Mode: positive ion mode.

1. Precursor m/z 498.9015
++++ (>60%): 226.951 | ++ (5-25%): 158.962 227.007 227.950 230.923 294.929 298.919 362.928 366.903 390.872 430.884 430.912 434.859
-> Reads as inorganic or metal-containing ion. Retention 14.7 min.

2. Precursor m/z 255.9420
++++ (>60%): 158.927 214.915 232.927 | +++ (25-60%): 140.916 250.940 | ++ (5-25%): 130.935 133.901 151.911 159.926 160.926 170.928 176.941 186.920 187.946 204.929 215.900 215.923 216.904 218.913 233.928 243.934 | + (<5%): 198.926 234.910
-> Reads as inorganic or metal-containing ion. Retention 14.7 min.

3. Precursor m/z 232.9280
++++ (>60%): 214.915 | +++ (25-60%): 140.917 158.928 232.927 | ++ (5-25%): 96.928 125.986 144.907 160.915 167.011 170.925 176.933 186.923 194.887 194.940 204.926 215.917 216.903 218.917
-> Reads as inorganic or metal-containing ion. Retention 14.7 min.

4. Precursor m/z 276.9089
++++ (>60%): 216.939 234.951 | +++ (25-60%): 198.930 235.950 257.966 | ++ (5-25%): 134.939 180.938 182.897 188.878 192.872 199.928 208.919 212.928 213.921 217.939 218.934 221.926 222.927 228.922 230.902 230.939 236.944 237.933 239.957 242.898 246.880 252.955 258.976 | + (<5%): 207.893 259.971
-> Reads as inorganic or metal-containing ion. Retention 15.1 min.

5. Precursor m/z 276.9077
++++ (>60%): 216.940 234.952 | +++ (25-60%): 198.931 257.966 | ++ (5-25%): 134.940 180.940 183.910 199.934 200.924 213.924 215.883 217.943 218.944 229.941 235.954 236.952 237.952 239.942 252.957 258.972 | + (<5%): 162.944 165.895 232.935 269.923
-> Reads as inorganic or metal-containing ion. Retention 15.6 min.

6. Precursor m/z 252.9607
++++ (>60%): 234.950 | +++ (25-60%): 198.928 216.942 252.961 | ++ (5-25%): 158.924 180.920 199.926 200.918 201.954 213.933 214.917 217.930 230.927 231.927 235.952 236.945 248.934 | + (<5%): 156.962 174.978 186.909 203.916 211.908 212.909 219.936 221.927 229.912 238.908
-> Reads as inorganic or metal-containing ion. Retention 15.6 min.

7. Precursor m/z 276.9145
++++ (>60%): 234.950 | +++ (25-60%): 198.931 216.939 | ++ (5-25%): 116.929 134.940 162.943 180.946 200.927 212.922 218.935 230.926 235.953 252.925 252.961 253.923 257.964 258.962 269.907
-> Reads as inorganic or metal-containing ion. Retention 15.9 min.

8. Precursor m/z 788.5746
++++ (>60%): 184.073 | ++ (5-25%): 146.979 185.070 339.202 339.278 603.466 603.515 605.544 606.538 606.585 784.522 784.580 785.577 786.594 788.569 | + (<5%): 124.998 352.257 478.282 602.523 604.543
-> Likely formula C43H82NO9P ([M+H]+, ion C43H83NO9P+). Retention 16.4 min.

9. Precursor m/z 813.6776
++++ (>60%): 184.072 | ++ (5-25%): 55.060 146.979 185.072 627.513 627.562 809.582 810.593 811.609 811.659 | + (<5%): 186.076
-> Composition C47H94N2O6P+; not identified further. Retention 16.4 min.

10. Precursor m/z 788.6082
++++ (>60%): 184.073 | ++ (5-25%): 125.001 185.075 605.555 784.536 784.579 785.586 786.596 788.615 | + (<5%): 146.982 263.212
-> Likely formula C44H86NO8P ([M+H]+, ion C44H87NO8P+). Likely class: Glycerophospholipids. Retention 16.4 min.

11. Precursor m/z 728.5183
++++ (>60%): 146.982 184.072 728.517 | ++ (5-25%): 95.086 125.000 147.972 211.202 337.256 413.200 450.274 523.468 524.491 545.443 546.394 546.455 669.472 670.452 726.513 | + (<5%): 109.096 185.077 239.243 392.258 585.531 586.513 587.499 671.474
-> Best ion formula, uncertain: C38H76NNaO8P+. Likely class: Glycerophospholipids. Retention 16.6 min.

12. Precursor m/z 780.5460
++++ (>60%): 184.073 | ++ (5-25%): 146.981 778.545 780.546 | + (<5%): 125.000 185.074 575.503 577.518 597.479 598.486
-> Best ion formula, uncertain: C42H80NNaO8P+. Likely class: Glycerophospholipids. Retention 16.6 min.

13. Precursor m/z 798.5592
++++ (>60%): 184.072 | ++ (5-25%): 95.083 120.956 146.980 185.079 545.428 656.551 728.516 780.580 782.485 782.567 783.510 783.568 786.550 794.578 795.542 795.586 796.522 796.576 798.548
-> Best ion formula, uncertain: C44H81NO9P+. Retention 16.7 min.

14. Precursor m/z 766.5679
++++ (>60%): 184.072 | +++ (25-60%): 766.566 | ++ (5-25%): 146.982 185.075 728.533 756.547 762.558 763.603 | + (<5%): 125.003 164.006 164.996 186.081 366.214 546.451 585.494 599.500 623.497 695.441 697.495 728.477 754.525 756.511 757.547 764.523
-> Best ion formula, uncertain: C44H81NO7P+. Likely class: Glycerophospholipids. Retention 16.7 min.

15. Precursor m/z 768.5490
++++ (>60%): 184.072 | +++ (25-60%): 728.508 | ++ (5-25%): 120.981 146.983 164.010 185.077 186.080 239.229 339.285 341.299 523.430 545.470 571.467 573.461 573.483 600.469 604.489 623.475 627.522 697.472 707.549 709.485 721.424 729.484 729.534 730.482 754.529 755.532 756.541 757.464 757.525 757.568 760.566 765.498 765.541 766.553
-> Peaks explained: 623.475 C37H68O5P+, 573.483 C37H65O4+, 545.470 C32H66O4P+, 523.430 C32H60O3P+, 164.010 C4H7NO4P+, 146.983 C4H4O4P+. Best ion formula, uncertain: C43H79NO8P+. Likely class: Glycerophospholipids. Retention 16.8 min.

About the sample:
Source: Homo sapiens
Instrument: maXis
Clinical group: cystic fibrosis
Method: LC-MS/MS, maXis
Material: lung tissue
Extract: ethyl acetate:methanol:water 2:2:1
Data set: Cystic Fibrosis Lung Tissue
